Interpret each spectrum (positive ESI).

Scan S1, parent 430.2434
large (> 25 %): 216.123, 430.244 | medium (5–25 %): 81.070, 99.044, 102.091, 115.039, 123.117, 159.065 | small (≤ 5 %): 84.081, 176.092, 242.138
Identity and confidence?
Peaks explained: 216.123 C10H18NO4+, 159.065 C7H11O4+. [M+H]+ of C21H35NO8, probably COC(=O)CCC(=O)OCCN1C(C)(C)CC(OC(=O)CCC(=O)OC)CC1(C)C. Estimated probability 0.78. It comes off at 2.6 min.
Candidates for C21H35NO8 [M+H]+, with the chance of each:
COC(=O)CCC(=O)OCCN1C(C)(C)CC(OC(=O)CCC(=O)OC)CC1(C)C (78%)
something else (22%)

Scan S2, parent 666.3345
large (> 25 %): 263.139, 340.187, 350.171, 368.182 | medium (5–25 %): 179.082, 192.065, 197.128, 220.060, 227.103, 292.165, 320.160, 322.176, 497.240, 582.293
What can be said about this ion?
Best ion formula, uncertain: C31H48N5O11+. This scan alone may not settle the call. Estimated probability 0.72. It comes off at 2.6 min.

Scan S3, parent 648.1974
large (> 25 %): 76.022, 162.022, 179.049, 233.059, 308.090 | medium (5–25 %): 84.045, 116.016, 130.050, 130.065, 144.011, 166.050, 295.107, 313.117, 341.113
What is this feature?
Low-mass fragments fit 130.065 C9H8N+, 130.050 C5H8NO3+, 84.045 C4H6NO+. It comes off at 2.6 min.

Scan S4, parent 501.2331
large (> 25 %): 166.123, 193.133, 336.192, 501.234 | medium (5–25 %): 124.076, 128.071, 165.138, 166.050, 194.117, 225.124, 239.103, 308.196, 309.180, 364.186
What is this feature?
Low-mass fragments fit 165.138 C10H17N2+. It comes off at 2.6 min.

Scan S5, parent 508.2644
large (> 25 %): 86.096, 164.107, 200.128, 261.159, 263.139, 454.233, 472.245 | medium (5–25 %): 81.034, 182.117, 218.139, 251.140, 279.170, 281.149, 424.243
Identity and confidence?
Neutral losses: 2 H2O to 472.245, 3 H2O to 454.233. Low-mass fragments fit 86.096 C5H12N+. Commonly read as 86.096 (leucine or isoleucine immonium), though other structures fit. Formula candidates: C21H44NNaO9P+ 0.13. It comes off at 2.6 min.

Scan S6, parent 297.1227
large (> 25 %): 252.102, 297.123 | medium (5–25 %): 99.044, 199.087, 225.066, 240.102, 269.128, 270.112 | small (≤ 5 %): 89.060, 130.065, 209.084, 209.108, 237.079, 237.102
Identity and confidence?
Likely metal adduct ion. Estimated probability 0.56. It comes off at 2.6 min.

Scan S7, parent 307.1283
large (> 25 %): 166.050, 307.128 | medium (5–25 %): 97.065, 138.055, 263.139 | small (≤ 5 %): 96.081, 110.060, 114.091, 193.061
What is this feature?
Formula candidates: C15H19N2O5+ 0.80. The first would be C15H18N2O5 as [M+H]+. Under C15H19N2O5+: peaks explained: 263.139 C14H19N2O3+, 166.050 C8H8NO3+, 138.055 C7H8NO2+, 110.060 C6H8NO+, 97.065 C6H9O+. It comes off at 2.7 min.

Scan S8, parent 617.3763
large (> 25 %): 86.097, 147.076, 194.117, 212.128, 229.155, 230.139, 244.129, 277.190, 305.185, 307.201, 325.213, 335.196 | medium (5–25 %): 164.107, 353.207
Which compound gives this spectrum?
Low-mass fragments fit 86.097 C5H12N+. Commonly read as 86.097 (leucine or isoleucine immonium), though other structures fit. It comes off at 2.7 min.

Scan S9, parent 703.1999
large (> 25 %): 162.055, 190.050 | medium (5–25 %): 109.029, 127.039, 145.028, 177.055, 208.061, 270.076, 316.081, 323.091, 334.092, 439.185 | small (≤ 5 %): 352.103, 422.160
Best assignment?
Formula candidates: C29H39N2O16S+ 0.09. It comes off at 2.7 min.

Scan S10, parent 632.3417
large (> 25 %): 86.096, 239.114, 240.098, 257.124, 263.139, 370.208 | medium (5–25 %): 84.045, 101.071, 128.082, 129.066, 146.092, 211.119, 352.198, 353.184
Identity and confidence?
Peaks explained: 263.139 C14H19N2O3+, 86.096 C5H12N+. Ion C30H46N7O8+, likely [M+H]+ of C30H45N7O8; structure open. Estimated probability 0.83. It comes off at 2.7 min.

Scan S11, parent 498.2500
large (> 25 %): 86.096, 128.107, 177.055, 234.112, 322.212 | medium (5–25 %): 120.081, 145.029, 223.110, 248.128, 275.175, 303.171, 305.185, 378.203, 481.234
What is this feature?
Low-mass fragments fit 120.081 C8H10N+, 86.096 C5H12N+. Commonly read as 120.081 (phenylalanine immonium), 86.096 (leucine or isoleucine immonium), though other structures fit. It comes off at 2.7 min.

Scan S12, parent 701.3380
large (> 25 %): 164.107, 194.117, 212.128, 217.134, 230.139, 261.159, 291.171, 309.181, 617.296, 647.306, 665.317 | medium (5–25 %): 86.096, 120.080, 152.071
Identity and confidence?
Neutral losses: 2 H2O to 665.317, 3 H2O to 647.306. Low-mass fragments fit 120.080 C8H10N+, 86.096 C5H12N+. Commonly read as 120.080 (phenylalanine immonium), 86.096 (leucine or isoleucine immonium), though other structures fit. It comes off at 2.7 min.

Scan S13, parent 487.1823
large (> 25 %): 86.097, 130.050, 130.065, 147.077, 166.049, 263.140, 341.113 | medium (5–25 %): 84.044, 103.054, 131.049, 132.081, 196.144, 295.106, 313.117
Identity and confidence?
Peaks explained: 341.113 C18H17N2O5+, 147.077 C5H11N2O3+, 130.050 C5H8NO3+. Ion C23H27N4O8+, likely [M+H]+ of C23H26N4O8; structure open. Likely class: Carboxylic acids and derivatives. Estimated probability 0.72. It comes off at 2.7 min.
Candidates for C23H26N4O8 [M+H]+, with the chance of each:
NC(=O)CCC(NC(=O)C(Cc1ccccc1)N=CC=C1C=C(C(=O)O)NC(C(=O)O)C1)C(=O)O (in silico) (6%)
NC(=O)CCC(NC(=O)C1=CC(=CC=NC(Cc2ccccc2)C(=O)O)CC(C(=O)O)N1)C(=O)O (in silico) (5%)
something else (89%)

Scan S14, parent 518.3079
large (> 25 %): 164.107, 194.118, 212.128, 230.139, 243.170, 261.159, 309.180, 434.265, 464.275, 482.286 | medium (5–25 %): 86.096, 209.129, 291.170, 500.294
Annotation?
Neutral losses: 2 H2O to 482.286, 3 H2O to 464.275. Low-mass fragments fit 86.096 C5H12N+. It comes off at 2.7 min.

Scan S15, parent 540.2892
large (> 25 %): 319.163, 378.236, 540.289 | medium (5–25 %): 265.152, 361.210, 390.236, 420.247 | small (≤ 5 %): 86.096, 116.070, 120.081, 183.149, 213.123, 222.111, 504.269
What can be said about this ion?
Neutral losses: C6H10O5 to 378.236. Main product ions: 361.210 C18H30N2NaO4+, 319.163 C15H24N2NaO4+, 265.152 C12H22N2NaO3+, 86.096 C5H12N+. Best ion formula, uncertain: C24H43N3NaO9+. Estimated probability 0.51. It comes off at 2.7 min.

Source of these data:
Organism: Zea mays, Bacillus subtilis
MS platform: Q-Exactive
Study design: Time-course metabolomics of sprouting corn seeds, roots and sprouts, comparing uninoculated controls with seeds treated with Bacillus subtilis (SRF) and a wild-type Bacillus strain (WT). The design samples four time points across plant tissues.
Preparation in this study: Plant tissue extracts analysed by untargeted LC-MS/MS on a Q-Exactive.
Material: seed
Time: time point T2
Title: Corn Time Laps II
